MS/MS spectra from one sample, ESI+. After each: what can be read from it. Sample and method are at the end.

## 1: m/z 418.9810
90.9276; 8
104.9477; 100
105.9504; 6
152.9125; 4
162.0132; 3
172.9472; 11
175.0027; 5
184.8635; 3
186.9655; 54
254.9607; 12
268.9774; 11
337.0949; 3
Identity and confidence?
Reads as inorganic or metal-containing ion. (p = 0.80). Eluted at 9.5 min.

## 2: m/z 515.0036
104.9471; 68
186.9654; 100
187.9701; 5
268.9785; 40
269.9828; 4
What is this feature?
Reads as inorganic or metal-containing ion. (p = 0.80). Eluted at 9.5 min.

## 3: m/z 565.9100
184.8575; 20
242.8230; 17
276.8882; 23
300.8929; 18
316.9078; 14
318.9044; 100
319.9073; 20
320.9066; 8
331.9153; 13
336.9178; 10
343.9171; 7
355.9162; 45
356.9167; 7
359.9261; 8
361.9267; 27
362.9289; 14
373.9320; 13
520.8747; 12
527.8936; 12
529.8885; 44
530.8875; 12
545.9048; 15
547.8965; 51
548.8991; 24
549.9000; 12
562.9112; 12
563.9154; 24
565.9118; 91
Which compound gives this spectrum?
Reads as inorganic or metal-containing ion. (p = 0.80). Eluted at 9.3 min.

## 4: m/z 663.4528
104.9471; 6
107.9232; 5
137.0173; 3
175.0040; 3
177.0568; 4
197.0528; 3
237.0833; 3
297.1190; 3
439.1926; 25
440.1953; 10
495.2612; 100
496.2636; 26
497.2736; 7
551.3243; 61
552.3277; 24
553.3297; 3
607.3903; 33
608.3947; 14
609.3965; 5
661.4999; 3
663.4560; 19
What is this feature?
Ion formula C42H64O4P+; adduct and structure open. This scan alone may not settle the call. Eluted at 8.5 min.

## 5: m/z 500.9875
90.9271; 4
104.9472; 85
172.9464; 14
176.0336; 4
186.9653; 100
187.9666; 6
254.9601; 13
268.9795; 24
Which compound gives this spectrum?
Reads as inorganic or metal-containing ion. (p = 0.80). Eluted at 9.5 min.

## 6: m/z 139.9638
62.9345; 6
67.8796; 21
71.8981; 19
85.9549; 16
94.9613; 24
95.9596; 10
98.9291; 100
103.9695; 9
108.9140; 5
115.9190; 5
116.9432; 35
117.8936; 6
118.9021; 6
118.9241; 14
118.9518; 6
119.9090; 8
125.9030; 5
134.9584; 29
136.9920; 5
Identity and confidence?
Reads as inorganic or metal-containing ion. (p = 0.80). Eluted at 9.6 min.

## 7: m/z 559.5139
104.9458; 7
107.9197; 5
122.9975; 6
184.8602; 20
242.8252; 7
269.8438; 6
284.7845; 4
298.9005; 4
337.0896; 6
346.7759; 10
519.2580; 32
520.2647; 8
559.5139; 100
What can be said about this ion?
Reads as inorganic or metal-containing ion. (p = 0.80). Eluted at 9.2 min.

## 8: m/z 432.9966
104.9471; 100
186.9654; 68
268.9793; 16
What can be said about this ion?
Reads as inorganic or metal-containing ion. (p = 0.80). Eluted at 9.4 min.

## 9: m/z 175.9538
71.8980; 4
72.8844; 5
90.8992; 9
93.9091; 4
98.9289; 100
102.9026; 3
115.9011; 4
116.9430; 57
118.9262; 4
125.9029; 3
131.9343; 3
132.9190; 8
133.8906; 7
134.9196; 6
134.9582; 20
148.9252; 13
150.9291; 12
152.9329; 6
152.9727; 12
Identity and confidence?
Reads as inorganic or metal-containing ion. (p = 0.80). Eluted at 9.6 min.

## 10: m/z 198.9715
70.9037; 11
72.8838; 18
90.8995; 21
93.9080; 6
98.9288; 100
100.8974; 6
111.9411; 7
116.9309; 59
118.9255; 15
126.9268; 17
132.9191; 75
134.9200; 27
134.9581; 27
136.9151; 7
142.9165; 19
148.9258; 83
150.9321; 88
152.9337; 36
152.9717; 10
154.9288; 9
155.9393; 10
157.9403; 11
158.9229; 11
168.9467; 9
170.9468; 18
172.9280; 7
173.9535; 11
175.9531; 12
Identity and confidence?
Reads as inorganic or metal-containing ion. (p = 0.80). Eluted at 9.6 min.

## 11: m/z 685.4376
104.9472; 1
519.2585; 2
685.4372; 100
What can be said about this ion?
Best ion formula, uncertain: C42H63NaO4P+. This ion alone may not settle the call. Eluted at 8.0 min.

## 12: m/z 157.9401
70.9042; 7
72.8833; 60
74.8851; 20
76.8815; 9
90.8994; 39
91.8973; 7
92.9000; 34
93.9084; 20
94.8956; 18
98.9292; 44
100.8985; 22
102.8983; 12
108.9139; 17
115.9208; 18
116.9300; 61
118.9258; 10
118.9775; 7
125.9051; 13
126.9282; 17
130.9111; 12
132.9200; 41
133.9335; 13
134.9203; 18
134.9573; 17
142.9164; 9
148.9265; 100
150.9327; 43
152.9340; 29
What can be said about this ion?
Reads as inorganic or metal-containing ion. (p = 0.80). Eluted at 9.6 min.

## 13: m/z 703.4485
176.0331; 7
186.9633; 8
439.2042; 7 C26H32O4P+
495.2627; 84
551.3270; 100
607.3905; 78
621.0711; 5
663.4501; 42
685.4333; 5 C42H63NaO4P+ (loss of H2O)
701.4240; 17
What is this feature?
Best ion formula, uncertain: C42H65NaO5P+. (p = 0.87). Eluted at 8.5 min.

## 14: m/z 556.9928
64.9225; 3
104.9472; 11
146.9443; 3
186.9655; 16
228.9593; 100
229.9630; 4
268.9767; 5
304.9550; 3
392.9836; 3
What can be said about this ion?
Reads as inorganic or metal-containing ion. (p = 0.80). Eluted at 9.5 min.

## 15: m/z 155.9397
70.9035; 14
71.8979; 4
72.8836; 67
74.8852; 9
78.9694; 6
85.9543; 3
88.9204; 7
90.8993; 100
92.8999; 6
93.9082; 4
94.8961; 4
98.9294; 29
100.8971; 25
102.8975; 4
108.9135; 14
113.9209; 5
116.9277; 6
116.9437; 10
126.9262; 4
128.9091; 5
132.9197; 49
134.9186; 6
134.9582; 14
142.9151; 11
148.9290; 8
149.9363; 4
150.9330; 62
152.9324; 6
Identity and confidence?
Reads as inorganic or metal-containing ion. (p = 0.80). Eluted at 9.6 min.

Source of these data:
Source: Bacteroides vulgatus
Instrument: impact HD
Sample: treatment: no supplement (control); setting: anaerobic; extract: 50% methanol-water; strain: ATCC 8482; time: 48 h; medium: diluted BHI
Title: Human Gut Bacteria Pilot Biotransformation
Tags: Anaerobic bacteria, human gut microbiome
